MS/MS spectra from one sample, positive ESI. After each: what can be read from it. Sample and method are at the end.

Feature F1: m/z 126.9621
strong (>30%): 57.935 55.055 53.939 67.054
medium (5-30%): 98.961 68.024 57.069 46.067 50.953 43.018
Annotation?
Likely inorganic or metal-containing ion. A better scan would help confirm this. (p = 0.78).

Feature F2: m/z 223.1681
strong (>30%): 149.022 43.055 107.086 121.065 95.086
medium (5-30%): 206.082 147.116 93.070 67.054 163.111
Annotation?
The ion is C14H23O2+. (p = 0.93).
Peaks: 43.055: C3H7+; 67.054: C5H7+; 93.070: C7H9+; 95.086: C7H11+; 107.086: C8H11+; 121.065: C8H9O+; 147.116: C11H15+ (C3H8O2 lost); 163.111: C11H15O+ (C3H8O lost)
Candidates for C14H22O2 [M+H]+, with the chance of each: Rishitin, C=C(C)C1CCC2=C(C1)C(C)C(O)C(O)C2: 0.31; Kobusone, CC1(C)CC2C(=O)CCC3OC3(C)CCC21: 0.17; C=C(C)C1CCC2(C)CCC(=O)CC2(O)C1: 0.11; other: 0.41

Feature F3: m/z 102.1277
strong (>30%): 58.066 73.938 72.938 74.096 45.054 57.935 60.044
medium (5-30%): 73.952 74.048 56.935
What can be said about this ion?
Likely formula C6H15N ([M+H]+, ion C6H16N+). Much of the strong signal is not assigned to this ion.

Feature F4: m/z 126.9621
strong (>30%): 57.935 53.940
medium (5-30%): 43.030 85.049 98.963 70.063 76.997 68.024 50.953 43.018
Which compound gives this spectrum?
Likely inorganic or metal-containing ion. (p = 0.80).

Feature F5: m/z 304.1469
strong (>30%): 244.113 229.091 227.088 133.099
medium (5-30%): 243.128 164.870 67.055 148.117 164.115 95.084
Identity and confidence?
Fragments with one fitting formula: 67.055 C5H7+. No confident formula. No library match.

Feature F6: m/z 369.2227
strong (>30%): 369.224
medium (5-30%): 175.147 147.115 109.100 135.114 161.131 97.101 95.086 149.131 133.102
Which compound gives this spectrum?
Fragments with one fitting formula: 161.131 C12H17+, 109.100 C8H13+, 97.101 C7H13+, 95.086 C7H11+. No confident formula. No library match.

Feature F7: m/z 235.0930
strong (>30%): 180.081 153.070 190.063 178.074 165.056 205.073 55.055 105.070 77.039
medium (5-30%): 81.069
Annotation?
Fragments with one fitting formula: 105.070 C8H9+, 81.069 C6H9+, 77.039 C6H5+, 55.055 C4H7+. No confident formula. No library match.

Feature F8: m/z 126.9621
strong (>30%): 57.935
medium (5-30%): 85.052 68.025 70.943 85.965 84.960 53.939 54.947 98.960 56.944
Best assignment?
Likely inorganic or metal-containing ion. (p = 0.80).

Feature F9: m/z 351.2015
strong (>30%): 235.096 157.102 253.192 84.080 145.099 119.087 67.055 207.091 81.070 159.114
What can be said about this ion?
Fragments with one fitting formula: 81.070 C6H9+. Candidate ion formulas, none certain: C17H27N4O4+ (64% of fragment height). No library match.

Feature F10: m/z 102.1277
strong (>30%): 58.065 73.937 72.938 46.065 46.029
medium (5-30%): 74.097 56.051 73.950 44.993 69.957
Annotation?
Likely formula C6H15N ([M+H]+, ion C6H16N+). Much of the strong signal is not assigned to this ion.

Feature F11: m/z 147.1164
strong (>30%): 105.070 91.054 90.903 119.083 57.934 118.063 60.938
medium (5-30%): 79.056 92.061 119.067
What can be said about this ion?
The ion is C11H15+. Much of the strong signal is not assigned to this ion.

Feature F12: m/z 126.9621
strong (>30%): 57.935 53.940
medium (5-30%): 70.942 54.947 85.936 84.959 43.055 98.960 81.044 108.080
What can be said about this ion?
Likely inorganic or metal-containing ion. (p = 0.80).

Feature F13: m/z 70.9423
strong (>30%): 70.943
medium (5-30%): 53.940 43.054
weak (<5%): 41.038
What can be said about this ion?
Likely inorganic or metal-containing ion. (p = 0.80).

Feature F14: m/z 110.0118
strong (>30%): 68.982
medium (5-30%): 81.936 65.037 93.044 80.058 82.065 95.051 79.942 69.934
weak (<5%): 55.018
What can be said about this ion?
No confident formula. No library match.

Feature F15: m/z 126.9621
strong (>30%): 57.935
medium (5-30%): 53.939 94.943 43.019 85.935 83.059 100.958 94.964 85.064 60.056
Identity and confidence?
Likely inorganic or metal-containing ion. (p = 0.80).

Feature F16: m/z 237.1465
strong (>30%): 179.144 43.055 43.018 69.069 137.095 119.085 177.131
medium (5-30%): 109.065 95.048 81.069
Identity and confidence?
Fragments with one fitting formula: 119.085 C9H11+, 109.065 C7H9O+, 81.069 C6H9+, 69.069 C5H9+, 43.018 C2H3O+. No confident formula. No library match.

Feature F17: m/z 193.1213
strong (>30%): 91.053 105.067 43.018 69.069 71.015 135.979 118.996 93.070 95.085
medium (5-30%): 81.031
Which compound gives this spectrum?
The ion is C12H17O2+. Much of the strong signal is not assigned to this ion.

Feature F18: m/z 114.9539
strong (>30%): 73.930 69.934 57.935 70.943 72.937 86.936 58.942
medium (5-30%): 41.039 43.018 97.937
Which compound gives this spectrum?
Likely inorganic or metal-containing ion. (p = 0.80).

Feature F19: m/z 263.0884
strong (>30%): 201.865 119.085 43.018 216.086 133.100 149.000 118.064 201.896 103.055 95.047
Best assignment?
Tentative composition C12H16NaO5+. Much of the strong signal is not assigned to this ion.

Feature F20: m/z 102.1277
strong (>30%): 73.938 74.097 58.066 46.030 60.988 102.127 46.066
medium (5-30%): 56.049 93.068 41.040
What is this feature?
Likely formula C6H15N ([M+H]+, ion C6H16N+). Much of the strong signal is not assigned to this ion.

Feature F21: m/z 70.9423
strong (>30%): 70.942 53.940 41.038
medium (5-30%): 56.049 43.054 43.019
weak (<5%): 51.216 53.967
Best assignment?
Likely inorganic or metal-containing ion. A better scan would help confirm this. (p = 0.78).

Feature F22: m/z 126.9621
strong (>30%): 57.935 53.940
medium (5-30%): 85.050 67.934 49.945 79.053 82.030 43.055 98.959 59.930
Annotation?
Likely inorganic or metal-containing ion. (p = 0.80).

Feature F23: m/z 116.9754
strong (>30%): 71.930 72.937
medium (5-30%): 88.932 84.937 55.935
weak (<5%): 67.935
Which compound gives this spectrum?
Likely inorganic or metal-containing ion. (p = 0.80).

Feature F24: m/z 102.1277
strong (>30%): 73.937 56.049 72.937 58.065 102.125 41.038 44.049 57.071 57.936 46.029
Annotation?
Fragments with one fitting formula: 58.065 C3H8N+, 44.049 C2H6N+. No confident formula. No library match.

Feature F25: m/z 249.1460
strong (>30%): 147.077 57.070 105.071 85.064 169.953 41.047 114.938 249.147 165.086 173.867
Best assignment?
Fragments with one fitting formula: 57.070 C4H9+. No confident formula. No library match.

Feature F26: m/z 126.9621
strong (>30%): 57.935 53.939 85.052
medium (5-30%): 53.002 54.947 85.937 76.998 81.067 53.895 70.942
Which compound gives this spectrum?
Likely inorganic or metal-containing ion. (p = 0.80).

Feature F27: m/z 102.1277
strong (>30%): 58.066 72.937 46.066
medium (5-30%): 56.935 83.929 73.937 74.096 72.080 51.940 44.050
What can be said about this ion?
Tentative composition C6H16N+. The call may need more than this one scan. (p = 0.78).
Peaks: 44.050: C2H6N+ (C4H10 lost); 46.066: C2H8N+ (C4H8 lost); 58.066: C3H8N+ (C3H8 lost); 72.080: C4H10N+ (C2H6 lost); 74.096: C4H12N+ (C2H4 lost)
Candidates for C6H15N [M+H]+, with the chance of each: Triethylamine, CCN(CC)CC: 0.57; other: 0.43

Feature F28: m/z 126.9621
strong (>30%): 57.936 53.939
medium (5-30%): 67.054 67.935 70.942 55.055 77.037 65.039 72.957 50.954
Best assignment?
Likely inorganic or metal-containing ion. (p = 0.80).

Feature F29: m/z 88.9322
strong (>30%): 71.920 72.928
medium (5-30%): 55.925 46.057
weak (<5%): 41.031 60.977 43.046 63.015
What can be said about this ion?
Likely inorganic or metal-containing ion. (p = 0.80).

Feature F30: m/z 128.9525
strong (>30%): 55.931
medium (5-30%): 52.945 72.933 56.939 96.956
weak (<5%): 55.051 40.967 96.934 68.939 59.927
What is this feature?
Likely inorganic or metal-containing ion. (p = 0.80).

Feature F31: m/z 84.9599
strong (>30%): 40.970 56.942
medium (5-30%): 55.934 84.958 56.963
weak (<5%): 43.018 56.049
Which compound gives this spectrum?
Likely inorganic or metal-containing ion. (p = 0.80).

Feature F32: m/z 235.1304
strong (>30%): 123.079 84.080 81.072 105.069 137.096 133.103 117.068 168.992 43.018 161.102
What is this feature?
Fragments with one fitting formula: 137.096 C9H13O+, 84.080 C5H10N+, 43.018 C2H3O+. No confident formula. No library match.

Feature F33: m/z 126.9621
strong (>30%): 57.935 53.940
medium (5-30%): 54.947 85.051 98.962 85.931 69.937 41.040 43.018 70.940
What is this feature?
Likely inorganic or metal-containing ion. (p = 0.80).

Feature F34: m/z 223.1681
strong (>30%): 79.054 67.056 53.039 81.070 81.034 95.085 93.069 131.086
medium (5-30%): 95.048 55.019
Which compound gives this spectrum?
Likely formula C14H22O2 ([M+H]+, ion C14H23O2+). (p = 0.75).
Peaks: 53.039: C4H5+; 79.054: C6H7+; 81.034: C5H5O+; 81.070: C6H9+; 93.069: C7H9+; 95.048: C6H7O+; 95.085: C7H11+

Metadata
Species: Homo sapiens
Acquired on: 6545 Q-TOF LC/MS
Study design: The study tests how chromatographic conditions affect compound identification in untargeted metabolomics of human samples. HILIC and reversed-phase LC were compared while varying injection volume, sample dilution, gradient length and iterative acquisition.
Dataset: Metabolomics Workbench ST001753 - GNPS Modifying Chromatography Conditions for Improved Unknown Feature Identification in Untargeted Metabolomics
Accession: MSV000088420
